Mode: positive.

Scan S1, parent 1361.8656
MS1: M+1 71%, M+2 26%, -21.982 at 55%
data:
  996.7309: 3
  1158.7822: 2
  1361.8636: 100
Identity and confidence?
C68H126N2NaO23+; most likely C68H126N2O23 as [M+Na]+. No structure assigned. Observed at 7.9 min. Energy setting: 21.
Peak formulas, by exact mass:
996.7309 C54H103NNaO13+
1361.8636 precursor
Ranked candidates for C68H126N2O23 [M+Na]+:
0.05 iGb4Cer d18:1/24:0, CCCCCCCCCCCCCC=CC(O)C(COC1OC(CO)C(OC2OC(CO)C(O)C(OC3OC(CO)C(O)C(OC4OC(CO)C(O)C(O)C4NC(C)=O)C3O)C2O)C(O)C1O)NC(=O)CCCCCCCCCCCCCCCCCCCCCCC
0.05 Gb4Cer d18:1/24:0, CCCCCCCCCCCCCC=CC(O)C(COC1OC(CO)C(OC2OC(CO)C(OC3OC(CO)C(O)C(OC4OC(CO)C(O)C(O)C4NC(C)=O)C3O)C(O)C2O)C(O)C1O)NC(=O)CCCCCCCCCCCCCCCCCCCCCCC
0.90 something else

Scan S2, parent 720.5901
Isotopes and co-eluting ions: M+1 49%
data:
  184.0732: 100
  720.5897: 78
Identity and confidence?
Likely the lipid PC O-32:0 (C40H82NO7P, [M+H]+). Observed at 7.9 min. Energy setting: 21.
Peak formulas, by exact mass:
184.0732 C5H15NO4P+
720.5897 precursor

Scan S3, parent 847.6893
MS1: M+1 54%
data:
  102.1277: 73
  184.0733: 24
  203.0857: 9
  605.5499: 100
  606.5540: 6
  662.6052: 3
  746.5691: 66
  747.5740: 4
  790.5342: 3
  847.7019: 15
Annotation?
Tentatively the lipid PC 39:1 (C47H92NO8P, [M+NH4]+). Observed at 7.9 min. Energy setting: 21.
Peak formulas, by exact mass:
102.1277 C6H16N+
184.0733 C5H15NO4P+
203.0857 C16H11+
605.5499 C39H73O4+
746.5691 C41H81NO8P+

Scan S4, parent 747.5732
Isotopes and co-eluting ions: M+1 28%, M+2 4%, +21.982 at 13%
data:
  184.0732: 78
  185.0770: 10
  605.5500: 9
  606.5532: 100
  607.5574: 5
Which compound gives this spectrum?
Ion formula probably C41H81NO8P+. What was isolated is the M+1 isotope of that ion. Observed at 7.9 min. Energy setting: 21.

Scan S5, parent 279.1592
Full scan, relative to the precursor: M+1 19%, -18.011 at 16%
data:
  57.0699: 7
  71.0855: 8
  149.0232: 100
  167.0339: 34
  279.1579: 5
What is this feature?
Tentatively MEHP, CCCCC(CC)COC(=O)c1ccccc1C(=O)O (C16H22O4, [M+H]+). Class: Benzene and substituted derivatives. Observed at 7.9 min. Energy setting: 21.
Peak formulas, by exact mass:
57.0699 C4H9+
71.0855 C5H11+
149.0232 C8H5O3+
167.0339 C8H7O4+
279.1579 precursor
Ranked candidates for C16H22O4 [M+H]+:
0.67 MEHP, CCCCC(CC)COC(=O)c1ccccc1C(=O)O
0.04 Octyl hydrogen phthalate, CCCCCCCCOC(=O)c1ccccc1C(=O)O
0.29 something else

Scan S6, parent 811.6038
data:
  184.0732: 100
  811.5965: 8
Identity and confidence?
[M+H]+ of PC 38:4, C46H84NO8P. What was isolated is the M+1 isotope of that ion. The spectrum may be mixed. Observed at 7.9 min. Energy setting: 21.

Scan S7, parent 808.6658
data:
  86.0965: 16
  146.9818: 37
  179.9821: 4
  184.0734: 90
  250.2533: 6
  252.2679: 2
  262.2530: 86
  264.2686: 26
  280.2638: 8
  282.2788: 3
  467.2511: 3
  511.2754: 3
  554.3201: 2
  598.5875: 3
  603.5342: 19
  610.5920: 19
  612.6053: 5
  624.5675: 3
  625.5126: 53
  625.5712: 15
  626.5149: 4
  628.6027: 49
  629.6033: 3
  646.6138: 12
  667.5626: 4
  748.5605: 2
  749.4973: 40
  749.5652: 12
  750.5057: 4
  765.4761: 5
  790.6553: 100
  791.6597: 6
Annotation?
Losses from the precursor: H2O to 790.6553, C6H12O6 to 628.6027. The spectrum may be mixed. Observed at 7.9 min. Energy setting: 21.

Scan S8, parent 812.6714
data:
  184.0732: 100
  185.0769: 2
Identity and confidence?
Likely the lipid SM 42:3;O2 (C47H91N2O6P, [M+H]+). What was isolated is the M+1 isotope of that ion. The spectrum may be mixed. Observed at 7.9 min. Energy setting: 21.

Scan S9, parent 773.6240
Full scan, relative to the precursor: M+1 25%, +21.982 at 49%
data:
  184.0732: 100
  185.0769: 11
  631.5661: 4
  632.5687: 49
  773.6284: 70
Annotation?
Likely the lipid PC O-36:2 (C44H86NO7P, [M+H]+). What was isolated is the M+1 isotope of that ion. Observed at 8.0 min. Energy setting: 21.

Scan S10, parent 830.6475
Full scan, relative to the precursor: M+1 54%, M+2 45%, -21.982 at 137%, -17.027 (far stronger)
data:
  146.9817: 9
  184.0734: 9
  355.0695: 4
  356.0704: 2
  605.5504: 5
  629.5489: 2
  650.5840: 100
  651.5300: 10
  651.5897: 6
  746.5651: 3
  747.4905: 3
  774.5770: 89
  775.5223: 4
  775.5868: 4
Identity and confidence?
Tentatively the lipid HexCer 42:3;O2 (C48H89NO8, [M+Na]+). Another ion of the same compound would help confirm this. Observed at 8.0 min. Energy setting: 21.
Peak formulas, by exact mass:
184.0734 C10H11NNaO+
605.5504 C39H73O4+
650.5840 C42H77NNaO2+

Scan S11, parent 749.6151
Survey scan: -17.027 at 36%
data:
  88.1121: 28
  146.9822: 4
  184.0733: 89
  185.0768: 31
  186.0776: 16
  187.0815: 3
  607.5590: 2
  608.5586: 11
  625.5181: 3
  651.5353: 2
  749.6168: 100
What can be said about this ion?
Ion formula probably C41H86N2O7P+. Another ion of the same compound would help confirm this. Observed at 8.0 min. Energy setting: 21.
Peak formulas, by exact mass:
88.1121 C5H14N+
184.0733 C5H15NO4P+
749.6168 precursor

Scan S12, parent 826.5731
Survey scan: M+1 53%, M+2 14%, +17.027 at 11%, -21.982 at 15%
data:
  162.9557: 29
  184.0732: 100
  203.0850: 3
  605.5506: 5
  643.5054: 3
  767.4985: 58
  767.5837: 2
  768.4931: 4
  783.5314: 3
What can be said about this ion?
Likely the lipid PC 36:1 (C44H86NO8P, [M+K]+). Another ion of the same compound would help confirm this. Observed at 8.0 min. Energy setting: 21.
Peak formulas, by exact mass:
162.9557 C2H5KO4P+
605.5506 C39H73O4+
767.4985 C41H77KO8P+
768.4931 C40H76KNO8P+

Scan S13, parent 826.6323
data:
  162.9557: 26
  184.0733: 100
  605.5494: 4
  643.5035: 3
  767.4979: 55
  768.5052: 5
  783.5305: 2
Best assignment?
C47H89NO8P+; most likely C47H88NO8P as [M+H]+. No structure assigned. The spectrum may be mixed. Observed at 8.1 min. Energy setting: 21.
Peak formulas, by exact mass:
184.0733 C5H15NO4P+

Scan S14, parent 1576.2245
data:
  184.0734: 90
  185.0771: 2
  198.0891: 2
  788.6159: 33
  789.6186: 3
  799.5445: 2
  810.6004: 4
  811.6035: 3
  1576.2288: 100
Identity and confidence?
Likely the lipid PC 36:1 (C44H86NO8P, [2M+H]+). Another ion of the same compound would help confirm this. Observed at 8.1 min. Energy setting: 21.
Peak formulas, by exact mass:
184.0734 C5H15NO4P+
1576.2288 precursor

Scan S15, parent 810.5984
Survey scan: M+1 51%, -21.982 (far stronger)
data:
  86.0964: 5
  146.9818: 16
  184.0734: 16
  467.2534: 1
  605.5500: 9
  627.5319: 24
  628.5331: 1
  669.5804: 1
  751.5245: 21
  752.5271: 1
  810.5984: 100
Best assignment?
The ion is C44H86NNaO8P+. This scan alone may not settle the call. Observed at 8.1 min. Energy setting: 21.
Peak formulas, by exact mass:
86.0964 C5H12N+
146.9818 C2H5NaO4P+
467.2534 C23H41NaO6P+
605.5500 C39H73O4+
627.5319 C39H72NaO4+
751.5245 C41H77NaO8P+
810.5984 precursor

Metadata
Source: Homo sapiens; human cytomegalovirus
MS platform: Thermo Orbitrap Exploris 240
Study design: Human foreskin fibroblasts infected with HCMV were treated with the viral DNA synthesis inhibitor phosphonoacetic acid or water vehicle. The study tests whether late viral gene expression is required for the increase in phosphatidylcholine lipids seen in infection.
Sample: method: positive mode, reversed phase C18; time: 72 hours post infection; strain: primary human foreskin fibroblasts (HFF); treatment: HCMV infection with vehicle (water); material: cultured primary fibroblast cells
Study: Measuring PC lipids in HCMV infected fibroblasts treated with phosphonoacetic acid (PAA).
